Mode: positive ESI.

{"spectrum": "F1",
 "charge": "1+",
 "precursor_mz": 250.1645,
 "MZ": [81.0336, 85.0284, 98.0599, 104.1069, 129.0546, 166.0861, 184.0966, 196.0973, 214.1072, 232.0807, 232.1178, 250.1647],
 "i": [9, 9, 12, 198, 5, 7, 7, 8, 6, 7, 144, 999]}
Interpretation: Best ion formula, uncertain: C11H24NO5+. Retention 1.9 min.
Annotated peaks: m/z 81.0336 C5H5O+; m/z 85.0284 C4H5O2+; m/z 98.0599 C5H8NO+; m/z 104.1069 C5H14NO+; m/z 250.1647 C11H24NO5+ (precursor)

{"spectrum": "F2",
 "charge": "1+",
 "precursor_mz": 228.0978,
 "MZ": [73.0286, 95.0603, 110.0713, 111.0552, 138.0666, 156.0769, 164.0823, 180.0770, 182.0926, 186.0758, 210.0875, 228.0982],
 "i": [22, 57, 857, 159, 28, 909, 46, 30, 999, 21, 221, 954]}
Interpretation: Likely 2-(1-carboxyethylamino)-3-(1H-imidazol-5-yl)propanoic acid, CC(NC(Cc1cnc[nH]1)C(=O)O)C(=O)O or a close isomer (C9H13N3O4, [M+H]+). Class: Carboxylic acids and derivatives. Retention 2.1 min.
Annotated peaks: m/z 95.0603 C5H7N2+; m/z 110.0713 C5H8N3+; m/z 111.0552 C5H7N2O+; m/z 156.0769 C6H10N3O2+; m/z 164.0823 C8H10N3O+; m/z 182.0926 C8H12N3O2+; m/z 210.0875 C9H12N3O3+; m/z 228.0982 C9H14N3O4+ (precursor)

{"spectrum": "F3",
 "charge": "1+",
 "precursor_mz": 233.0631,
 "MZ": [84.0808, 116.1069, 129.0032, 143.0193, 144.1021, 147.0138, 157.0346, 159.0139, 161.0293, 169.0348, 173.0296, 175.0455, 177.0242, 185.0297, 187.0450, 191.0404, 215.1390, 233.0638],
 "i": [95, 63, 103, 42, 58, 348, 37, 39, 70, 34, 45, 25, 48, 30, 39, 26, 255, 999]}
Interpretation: Formula: undetermined. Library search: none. Retention 2.1 min.

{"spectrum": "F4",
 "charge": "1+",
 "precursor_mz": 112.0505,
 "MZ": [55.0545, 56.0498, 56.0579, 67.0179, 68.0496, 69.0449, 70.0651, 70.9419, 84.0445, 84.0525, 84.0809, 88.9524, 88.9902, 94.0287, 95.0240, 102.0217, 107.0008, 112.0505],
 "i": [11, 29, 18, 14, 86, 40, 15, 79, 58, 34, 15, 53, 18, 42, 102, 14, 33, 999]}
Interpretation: Ion C4H6N3O+, likely [M+H]+ of C4H5N3O; structure open. Retention 2.0 min.

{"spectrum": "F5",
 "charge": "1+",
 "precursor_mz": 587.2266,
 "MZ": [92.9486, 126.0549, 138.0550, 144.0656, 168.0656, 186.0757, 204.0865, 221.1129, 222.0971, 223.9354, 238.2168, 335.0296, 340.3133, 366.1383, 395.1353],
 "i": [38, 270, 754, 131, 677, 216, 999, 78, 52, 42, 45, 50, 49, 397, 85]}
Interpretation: Ion C22H39N2O16+, likely [M+H]+ of C22H38N2O16; structure open. Retention 2.0 min.
Chance of each structure for C22H38N2O16 [M+H]+: beta-Gal-(1->3)-[beta-GlcNAc-(1->6)]-GalNAc, CC(=O)NC1C(OCC2OC(O)C(NC(C)=O)C(OC3OC(CO)C(O)C(O)C3O)C2O)OC(CO)C(O)C1O (22%); other (78%)
Annotated peaks: m/z 126.0549 C6H8NO2+; m/z 138.0550 C7H8NO2+; m/z 144.0656 C6H10NO3+; m/z 168.0656 C8H10NO3+; m/z 186.0757 C8H12NO4+; m/z 204.0865 C8H14NO5+; m/z 221.1129 C8H17N2O5+; m/z 222.0971 C8H16NO6+; m/z 238.2168 C15H28NO+; m/z 366.1383 C14H24NO10+

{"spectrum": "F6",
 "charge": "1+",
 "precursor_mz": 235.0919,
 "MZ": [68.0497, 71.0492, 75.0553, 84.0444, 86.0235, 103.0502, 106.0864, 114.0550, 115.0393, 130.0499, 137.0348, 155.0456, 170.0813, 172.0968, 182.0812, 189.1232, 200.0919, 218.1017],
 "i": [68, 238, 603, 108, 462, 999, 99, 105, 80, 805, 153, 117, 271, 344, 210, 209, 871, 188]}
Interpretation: Best ion formula, uncertain: C8H15N2O6+. Retention 1.9 min.
Annotated peaks: m/z 68.0497 C4H6N+; m/z 71.0492 C4H7O+; m/z 75.0553 C2H7N2O+; m/z 84.0444 C4H6NO+; m/z 86.0235 C3H4NO2+; m/z 103.0502 C3H7N2O2+; m/z 106.0864 C4H12NO2+; m/z 114.0550 C5H8NO2+; m/z 115.0393 C5H7O3+; m/z 130.0499 C5H8NO3+; m/z 137.0348 C6H5N2O2+; m/z 155.0456 C6H7N2O3+

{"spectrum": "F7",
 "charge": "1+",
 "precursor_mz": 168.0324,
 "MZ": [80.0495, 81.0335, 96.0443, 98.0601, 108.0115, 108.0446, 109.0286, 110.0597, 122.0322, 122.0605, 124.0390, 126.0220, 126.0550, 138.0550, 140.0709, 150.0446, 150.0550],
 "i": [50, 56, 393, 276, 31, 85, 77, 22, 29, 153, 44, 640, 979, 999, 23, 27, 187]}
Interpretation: Best ion formula, uncertain: C4H10NO4S+. Some main peaks are unassigned, so the spectrum may be mixed. Retention 2.2 min.

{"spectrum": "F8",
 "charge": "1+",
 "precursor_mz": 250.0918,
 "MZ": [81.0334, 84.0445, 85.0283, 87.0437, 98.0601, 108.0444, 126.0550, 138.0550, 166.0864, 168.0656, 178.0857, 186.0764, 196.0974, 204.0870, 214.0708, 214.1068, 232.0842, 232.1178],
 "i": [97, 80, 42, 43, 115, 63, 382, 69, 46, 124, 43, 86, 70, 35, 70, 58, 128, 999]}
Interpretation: Ion C9H16NO7+, likely [M+H]+ of C9H15NO7; structure open. Retention 2.2 min.

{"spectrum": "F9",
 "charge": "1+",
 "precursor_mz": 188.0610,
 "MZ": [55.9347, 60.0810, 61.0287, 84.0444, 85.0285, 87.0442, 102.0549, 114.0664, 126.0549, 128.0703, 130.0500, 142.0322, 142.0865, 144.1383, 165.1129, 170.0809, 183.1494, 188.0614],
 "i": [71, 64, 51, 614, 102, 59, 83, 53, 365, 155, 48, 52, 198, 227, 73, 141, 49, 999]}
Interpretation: Low-mass fragments fit 142.0865 C7H12NO2+, 128.0703 C6H10NO2+, 126.0549 C6H8NO2+, 114.0664 C4H8N3O+. Formula: undetermined. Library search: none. Retention 2.2 min.

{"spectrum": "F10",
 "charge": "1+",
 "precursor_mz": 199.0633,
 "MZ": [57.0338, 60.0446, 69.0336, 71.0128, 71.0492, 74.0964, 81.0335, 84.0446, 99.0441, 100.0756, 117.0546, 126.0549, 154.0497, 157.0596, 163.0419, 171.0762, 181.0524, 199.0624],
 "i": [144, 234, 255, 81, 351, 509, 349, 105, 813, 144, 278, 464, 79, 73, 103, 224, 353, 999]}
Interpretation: Best ion formula, uncertain: C6H15O5S+. Retention 2.1 min.
Chance of each structure for C6H14O5S [M+H]+: 5-methylsulfanyloxypentane-1,2,3,4-tetrol, CSOCC(O)C(O)C(O)CO (19%); CS(=O)CC(O)C(O)C(O)CO (in silico) (11%); other (70%)
Annotated peaks: m/z 57.0338 C3H5O+; m/z 69.0336 C4H5O+; m/z 71.0128 C3H3O2+; m/z 71.0492 C4H7O+; m/z 81.0335 C5H5O+; m/z 99.0441 C5H7O2+; m/z 117.0546 C5H9O3+; m/z 163.0419 C6H11O3S+; m/z 181.0524 C6H13O4S+; m/z 199.0624 C6H15O5S+ (precursor)

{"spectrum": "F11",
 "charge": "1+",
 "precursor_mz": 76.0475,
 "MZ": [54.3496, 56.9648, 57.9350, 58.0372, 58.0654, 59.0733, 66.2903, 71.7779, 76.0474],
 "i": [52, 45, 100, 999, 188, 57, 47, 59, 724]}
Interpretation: Ion formula C3H7O2+; adduct and structure open. What was isolated is the M+1 isotope of that ion. Retention 2.2 min.

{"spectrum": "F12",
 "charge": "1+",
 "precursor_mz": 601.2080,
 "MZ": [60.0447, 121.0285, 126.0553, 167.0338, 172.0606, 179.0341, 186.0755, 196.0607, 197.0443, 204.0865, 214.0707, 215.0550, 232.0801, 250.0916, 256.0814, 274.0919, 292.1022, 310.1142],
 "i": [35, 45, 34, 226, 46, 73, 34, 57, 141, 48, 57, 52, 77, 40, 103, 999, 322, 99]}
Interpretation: Tentatively alpha-Neu5Ac-(2->8)-Neu5Ac, CC(=O)NC1C(O)CC(OC(CO)C(O)C2OC(O)(C(=O)O)CC(O)C2NC(C)=O)(C(=O)O)OC1C(O)C(O)CO or a related isomer (C22H36N2O17, [M+H]+). Class: Organooxygen compounds. Retention 2.2 min.
Chance of each structure for C22H36N2O17 [M+H]+: alpha-Neu5Ac-(2->8)-Neu5Ac, CC(=O)NC1C(O)CC(OC(CO)C(O)C2OC(O)(C(=O)O)CC(O)C2NC(C)=O)(C(=O)O)OC1C(O)C(O)CO (35%); alpha-NeuNAc-(2->9)-NeuNAc, CC(=O)NC1C(O)CC(O)(C(=O)O)OC1C(O)C(O)COC1(C(=O)O)CC(O)C(NC(C)=O)C(C(O)C(O)CO)O1 (10%); other (55%)
Annotated peaks: m/z 121.0285 C7H5O2+; m/z 167.0338 C8H7O4+; m/z 172.0606 C7H10NO4+; m/z 179.0341 C9H7O4+; m/z 196.0607 C9H10NO4+; m/z 197.0443 C9H9O5+; m/z 204.0865 C8H14NO5+; m/z 214.0707 C9H12NO5+; m/z 215.0550 C9H11O6+; m/z 256.0814 C11H14NO6+; m/z 274.0919 C11H16NO7+; m/z 292.1022 C11H18NO8+; m/z 310.1142 C11H20NO9+

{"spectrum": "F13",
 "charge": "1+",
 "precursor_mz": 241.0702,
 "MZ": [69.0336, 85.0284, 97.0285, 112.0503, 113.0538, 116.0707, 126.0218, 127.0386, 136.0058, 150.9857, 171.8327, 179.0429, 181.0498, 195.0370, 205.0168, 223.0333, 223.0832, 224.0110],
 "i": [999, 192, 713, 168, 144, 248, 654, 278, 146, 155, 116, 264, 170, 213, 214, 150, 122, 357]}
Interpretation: Best ion formula, uncertain: C11H13O6+. Retention 2.0 min.

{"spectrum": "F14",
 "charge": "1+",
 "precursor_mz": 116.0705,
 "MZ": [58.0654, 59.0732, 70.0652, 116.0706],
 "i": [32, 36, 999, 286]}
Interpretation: Tentatively Proline, O=C(O)C1CCCN1 or a related isomer (C5H9NO2, [M+H]+). Retention 1.9 min.
Chance of each structure for C5H9NO2 [M+H]+: Proline, O=C(O)C1CCCN1 (46%); other (54%)
Annotated peaks: m/z 70.0652 C4H8N+; m/z 116.0706 C5H10NO2+ (precursor)

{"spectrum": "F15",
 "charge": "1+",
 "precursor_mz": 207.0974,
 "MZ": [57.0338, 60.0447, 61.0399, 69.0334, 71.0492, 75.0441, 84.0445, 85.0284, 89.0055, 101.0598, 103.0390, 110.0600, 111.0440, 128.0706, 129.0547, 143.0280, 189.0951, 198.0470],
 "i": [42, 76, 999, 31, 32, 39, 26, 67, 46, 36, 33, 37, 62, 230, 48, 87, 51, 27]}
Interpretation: Tentatively [(3R,4R,5R,6S)-3,4,5-trihydroxy-6-methyloxan-2-yl]urea, CC1OC(NC(N)=O)C(O)C(O)C1O (C7H14N2O5, [M+H]+). Retention 2.2 min.
Chance of each structure for C7H14N2O5 [M+H]+: [(3R,4R,5R,6S)-3,4,5-trihydroxy-6-methyloxan-2-yl]urea, CC1OC(NC(N)=O)C(O)C(O)C1O (67%); [3,4-dihydroxy-5-(methoxymethyl)oxolan-2-yl]urea, COCC1OC(NC(N)=O)C(O)C1O (3%); other (30%)
Annotated peaks: m/z 57.0338 C3H5O+; m/z 60.0447 C2H6NO+; m/z 85.0284 C4H5O2+; m/z 111.0440 C6H7O2+; m/z 128.0706 C6H10NO2+; m/z 129.0547 C6H9O3+

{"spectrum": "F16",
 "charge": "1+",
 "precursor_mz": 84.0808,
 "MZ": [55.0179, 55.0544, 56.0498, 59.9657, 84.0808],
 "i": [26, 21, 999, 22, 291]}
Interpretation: Ion C5H10N+, likely [M+H]+ of C5H9N; structure open. Retention 1.9 min.
Chance of each structure for C5H9N [M+H]+: Pentanenitrile, CCCCC#N (37%); 1-methyl-1-azaspiro[2.2]pentane, CN1CC12CC2 (8%); 2-Methylbutyronitrile, CCC(C)C#N (5%); other (50%)
Annotated peaks: m/z 56.0498 C3H6N+; m/z 84.0808 C5H10N+ (precursor)

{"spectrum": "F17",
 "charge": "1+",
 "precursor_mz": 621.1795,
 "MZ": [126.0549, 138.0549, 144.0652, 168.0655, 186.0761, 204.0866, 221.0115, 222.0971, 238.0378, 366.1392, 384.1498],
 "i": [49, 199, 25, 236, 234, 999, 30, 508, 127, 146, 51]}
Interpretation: Low-mass fragments fit 168.0655 C8H10NO3+, 138.0549 C7H8NO2+. Ranked ion formulas (unconfirmed): C23H34N4O14P+, score 0.13. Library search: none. Retention 2.0 min.

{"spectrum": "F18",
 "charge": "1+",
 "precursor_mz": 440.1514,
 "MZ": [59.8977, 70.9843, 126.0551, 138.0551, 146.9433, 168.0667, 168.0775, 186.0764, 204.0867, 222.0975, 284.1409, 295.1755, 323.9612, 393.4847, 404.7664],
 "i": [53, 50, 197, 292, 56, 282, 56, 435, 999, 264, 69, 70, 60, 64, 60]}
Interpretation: Low-mass fragments fit 138.0551 C7H8NO2+, 126.0551 C6H8NO2+. Formula: undetermined. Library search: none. Retention 1.9 min.

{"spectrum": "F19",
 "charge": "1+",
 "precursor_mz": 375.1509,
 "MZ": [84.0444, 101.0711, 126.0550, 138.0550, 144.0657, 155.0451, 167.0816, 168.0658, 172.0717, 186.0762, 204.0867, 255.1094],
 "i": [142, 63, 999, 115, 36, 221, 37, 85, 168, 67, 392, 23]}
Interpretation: Best ion formula, uncertain: C14H23N4O8+. Retention 2.2 min.
Annotated peaks: m/z 84.0444 C4H6NO+; m/z 101.0711 C4H9N2O+; m/z 126.0550 C6H8NO2+; m/z 138.0550 C7H8NO2+; m/z 155.0451 C6H7N2O3+; m/z 168.0658 C8H10NO3+; m/z 172.0717 C6H10N3O3+; m/z 186.0762 C8H12NO4+; m/z 204.0867 C8H14NO5+

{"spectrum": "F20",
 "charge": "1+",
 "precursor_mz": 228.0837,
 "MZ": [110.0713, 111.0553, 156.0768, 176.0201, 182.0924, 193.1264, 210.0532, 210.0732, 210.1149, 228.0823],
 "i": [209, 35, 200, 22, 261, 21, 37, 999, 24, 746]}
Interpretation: Precursor loses H2O to 210.0732. Low-mass fragments fit 156.0768 C6H10N3O2+, 110.0713 C5H8N3+. Possible markers: 110.0713 (histidine immonium). Formula: undetermined. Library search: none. Retention 2.3 min.

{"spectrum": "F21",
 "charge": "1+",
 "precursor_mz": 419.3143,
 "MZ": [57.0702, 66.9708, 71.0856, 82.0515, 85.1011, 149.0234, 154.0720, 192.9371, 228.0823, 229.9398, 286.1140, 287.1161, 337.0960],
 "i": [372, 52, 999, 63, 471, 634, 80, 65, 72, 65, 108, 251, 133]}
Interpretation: Ion C26H43O4+, likely [M+H]+ of C26H42O4; structure open. Retention 2.1 min.
Chance of each structure for C26H42O4 [M+H]+: Diisononyl phthalate, CC(C)CCCCCCOC(=O)c1ccccc1C(=O)OCCCCCCC(C)C (30%); Bis(3,5,5-trimethylhexyl) phthalate, CC(CCOC(=O)c1ccccc1C(=O)OCCC(C)CC(C)(C)C)CC(C)(C)C (8%); Maxacalcitol, C=C1C(=CC=C2CCCC3(C)C2CCC3C(C)OCCC(C)(C)O)CC(O)CC1O (6%); bis(2,4-dimethylheptyl) benzene-1,2-dicarboxylate, CCCC(C)CC(C)COC(=O)c1ccccc1C(=O)OCC(C)CC(C)CCC (4%); CC(C)CCCCCCCOC(=O)c1ccccc1C(=O)OCCCCCC(C)C (3%); other (49%)
Annotated peaks: m/z 57.0702 C4H9+; m/z 71.0856 C5H11+; m/z 85.1011 C6H13+; m/z 149.0234 C8H5O3+

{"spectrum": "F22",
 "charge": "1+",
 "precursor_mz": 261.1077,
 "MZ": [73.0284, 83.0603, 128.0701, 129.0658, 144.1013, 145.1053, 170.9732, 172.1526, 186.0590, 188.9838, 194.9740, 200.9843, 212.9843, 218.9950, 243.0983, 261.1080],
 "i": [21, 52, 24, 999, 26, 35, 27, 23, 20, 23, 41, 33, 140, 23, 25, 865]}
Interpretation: Best ion formula, uncertain: C10H17N2O6+. Retention 2.2 min.
Chance of each structure for C10H16N2O6 [M+H]+: O=C1NC(CO)C=CN1C1OC(CO)C(O)C1O (7%); O=C1NCC(O)C=CN1C1OC(CO)C(O)C1O (6%); other (87%)
Annotated peaks: m/z 83.0603 C4H7N2+; m/z 129.0658 C5H9N2O2+; m/z 261.1080 C10H17N2O6+ (precursor)

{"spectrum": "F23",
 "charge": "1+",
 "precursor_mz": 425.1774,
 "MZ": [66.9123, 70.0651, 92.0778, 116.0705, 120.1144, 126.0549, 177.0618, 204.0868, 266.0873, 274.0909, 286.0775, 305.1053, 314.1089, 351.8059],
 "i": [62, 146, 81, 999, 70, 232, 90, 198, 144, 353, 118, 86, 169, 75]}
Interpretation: Best ion formula, uncertain: C16H29N2O11+. This scan alone may not settle the call. Retention 1.9 min.
Annotated peaks: m/z 70.0651 C4H8N+; m/z 116.0705 C5H10NO2+; m/z 126.0549 C6H8NO2+; m/z 204.0868 C8H14NO5+; m/z 266.0873 C9H16NO8+; m/z 286.0775 C8H16NO10+; m/z 314.1089 C10H20NO10+

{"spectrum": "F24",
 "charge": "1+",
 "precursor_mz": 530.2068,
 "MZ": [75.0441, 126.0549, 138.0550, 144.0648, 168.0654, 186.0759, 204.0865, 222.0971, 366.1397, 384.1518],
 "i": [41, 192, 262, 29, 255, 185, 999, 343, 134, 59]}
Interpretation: Tentatively globo-H, CC(=O)NC1C(O)OC(CO)C(O)C1OC1OC(CO)C(O)C(O)C1OC1OC(C)C(O)C(O)C1O or a related isomer (C20H35NO15, [M+H]+). Class: Organooxygen compounds. Retention 2.0 min.
Chance of each structure for C20H35NO15 [M+H]+: Glycan Le-X Trisaccharide, CC(=O)NC1C(O)OC(CO)C(OC2OC(CO)C(O)C(O)C2O)C1OC1OC(C)C(O)C(O)C1O (10%); globo-H, CC(=O)NC1C(O)OC(CO)C(O)C1OC1OC(CO)C(O)C(O)C1OC1OC(C)C(O)C(O)C1O (7%); Lewis X Trisaccharide, CC(=O)NC(C=O)C(OC1OC(C)C(O)C(O)C1O)C(OC1OC(CO)C(O)C(O)C1O)C(O)CO (5%); Glycan Le-A Trisaccharide, CC(=O)NC1C(O)OC(CO)C(OC2OC(C)C(O)C(O)C2O)C1OC1OC(CO)C(O)C(O)C1O (4%); CC(=O)NC(C=O)C(OC1OC(CO)C(O)C(O)C1O)C(OC1OC(C)C(O)C(O)C1O)C(O)CO (3%); other (71%)
Annotated peaks: m/z 75.0441 C3H7O2+; m/z 126.0549 C6H8NO2+; m/z 138.0550 C7H8NO2+; m/z 168.0654 C8H10NO3+; m/z 186.0759 C8H12NO4+; m/z 204.0865 C8H14NO5+; m/z 222.0971 C8H16NO6+; m/z 366.1397 C14H24NO10+

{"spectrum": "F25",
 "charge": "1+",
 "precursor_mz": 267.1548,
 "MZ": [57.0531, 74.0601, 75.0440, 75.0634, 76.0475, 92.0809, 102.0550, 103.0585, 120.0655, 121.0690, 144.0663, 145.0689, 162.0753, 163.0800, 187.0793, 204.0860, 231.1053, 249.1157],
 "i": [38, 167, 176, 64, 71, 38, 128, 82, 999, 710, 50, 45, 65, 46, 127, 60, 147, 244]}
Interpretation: Best ion formula, uncertain: C10H23N2O6+. Class: Carboxylic acids and derivatives. Retention 1.9 min.
Annotated peaks: m/z 74.0601 C3H8NO+; m/z 75.0440 C3H7O2+; m/z 102.0550 C4H8NO2+; m/z 120.0655 C4H10NO3+; m/z 144.0663 C6H10NO3+; m/z 162.0753 C6H12NO4+; m/z 204.0860 C8H14NO5+

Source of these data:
Organism: Homo sapiens
Preparation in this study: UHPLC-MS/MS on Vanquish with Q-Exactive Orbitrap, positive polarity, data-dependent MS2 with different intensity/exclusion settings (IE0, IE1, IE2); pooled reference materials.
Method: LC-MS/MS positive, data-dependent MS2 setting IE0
Material: meconium
Study: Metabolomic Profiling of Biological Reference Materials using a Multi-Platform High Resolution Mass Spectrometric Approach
